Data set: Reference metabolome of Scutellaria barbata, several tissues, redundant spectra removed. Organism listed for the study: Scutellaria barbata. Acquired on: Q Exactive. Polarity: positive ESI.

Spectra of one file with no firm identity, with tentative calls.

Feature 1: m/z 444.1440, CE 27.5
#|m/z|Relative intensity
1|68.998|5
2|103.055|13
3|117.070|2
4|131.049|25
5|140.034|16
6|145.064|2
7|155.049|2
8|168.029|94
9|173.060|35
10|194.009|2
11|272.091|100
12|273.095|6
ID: Tentative formulas, best first: C18H26N3O8S+ (93% of fragment height). If right, neutral C18H25N3O8S, [M+H]+. Assuming C18H26N3O8S+: peaks explained: 173.060 C11H9O2+, 168.029 C7H6NO4+, 140.034 C6H6NO3+, 131.049 C9H7O+, 103.055 C8H7+, 68.998 C3HO2+.

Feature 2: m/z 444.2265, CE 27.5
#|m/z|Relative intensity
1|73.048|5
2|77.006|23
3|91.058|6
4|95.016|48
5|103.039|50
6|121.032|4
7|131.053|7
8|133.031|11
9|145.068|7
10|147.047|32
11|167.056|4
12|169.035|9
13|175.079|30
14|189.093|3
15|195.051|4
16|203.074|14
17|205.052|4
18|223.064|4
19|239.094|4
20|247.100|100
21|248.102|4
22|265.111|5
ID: Low-mass fragments fit 103.039 C4H7O3+. Tentative formulas, best first: C18H38NO9S+ (78% of fragment height).

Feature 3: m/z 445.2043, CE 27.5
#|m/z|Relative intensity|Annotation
1|201.037|1|
2|313.162|1|C14H26NaO6+
3|333.079|18|C11H18NaO10+
4|334.083|1|
5|335.095|1|C11H20NaO10+
6|445.204|100|C19H34NaO10+ precursor
ID: Tentatively 1-Octen-3-yl primeveroside, C=CC(CCCCC)OC1OC(COC2OCC(O)C(O)C2O)C(O)C(O)C1O or a related isomer (C19H34O10, [M+Na]+).
Candidates for C19H34O10 [M+Na]+, with the chance of each: 1-Octen-3-yl primeveroside, C=CC(CCCCC)OC1OC(COC2OCC(O)C(O)C2O)C(O)C(O)C1O 34% | none of these 66%

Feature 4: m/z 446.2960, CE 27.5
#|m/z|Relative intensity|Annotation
1|59.050|100|C3H7O+
2|87.045|9|C4H7O2+
3|89.060|77|C4H9O2+
4|91.058|3|
5|103.076|90|C5H11O2+ (piece *CCOCCOC)
6|133.086|46|C6H13O3+
7|147.044|4|
8|147.102|33|C7H15O3+ (piece *CCOCCOCCOC)
9|177.112|17|C8H17O4+
10|179.034|3|
11|181.013|6|
12|199.023|5|
13|207.030|3|
14|235.024|8|
15|246.150|6|
16|247.024|5|
17|265.035|5|
18|301.071|6|
19|327.035|3|
20|355.081|3|
21|367.081|3|
22|429.270|13|C19H41O10+ loss of NH3
ID: [M+NH4]+ of C19H40O10, probably nonaethylene glycol monomethyl ether, COCCOCCOCCOCCOCCOCCOCCOCCOCCO.
Candidates for C19H40O10 [M+NH4]+, with the chance of each: nonaethylene glycol monomethyl ether, COCCOCCOCCOCCOCCOCCOCCOCCOCCO 73% | none of these 27%

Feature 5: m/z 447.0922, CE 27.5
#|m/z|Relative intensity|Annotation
1|169.013|3|
2|271.060|100|C15H11O5+
3|272.063|5|
ID: Ion C21H19O11+, likely [M+H]+ of C21H18O11; structure open.

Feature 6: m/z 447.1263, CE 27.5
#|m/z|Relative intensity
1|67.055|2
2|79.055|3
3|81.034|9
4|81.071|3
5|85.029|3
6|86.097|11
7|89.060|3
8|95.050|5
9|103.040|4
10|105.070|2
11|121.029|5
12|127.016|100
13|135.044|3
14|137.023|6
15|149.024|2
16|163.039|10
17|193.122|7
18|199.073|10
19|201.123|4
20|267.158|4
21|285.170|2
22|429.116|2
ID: Low-mass fragments fit 86.097 C5H12N+, 81.034 C5H5O+.

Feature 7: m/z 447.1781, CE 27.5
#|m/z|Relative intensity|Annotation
1|55.055|1|
2|80.112|1|
3|83.071|1|
4|93.011|1|
5|95.050|1|C6H7O+
6|95.086|1|C7H11+
7|105.070|1|C8H9+
8|124.040|1|
9|127.016|1|C7H4NaO+
10|136.062|1|
11|137.060|1|C8H9O2+
12|149.023|1|C8H5O3+
13|271.060|7|C15H11O5+
14|272.063|1|
15|284.984|1|
16|387.134|1|
17|447.178|100|C25H28NaO6+ precursor
ID: Best ion formula, uncertain: C25H28NaO6+.

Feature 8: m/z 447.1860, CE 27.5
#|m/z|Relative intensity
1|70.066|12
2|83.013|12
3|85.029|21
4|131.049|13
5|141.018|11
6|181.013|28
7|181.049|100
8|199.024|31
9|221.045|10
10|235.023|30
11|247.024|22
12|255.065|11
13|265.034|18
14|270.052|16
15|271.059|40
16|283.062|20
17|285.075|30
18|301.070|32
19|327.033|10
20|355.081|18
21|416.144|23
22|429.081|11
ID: Losses from the precursor: CH5N to 416.144. Low-mass fragments fit 85.029 C4H5O2+, 83.013 C4H3O2+.
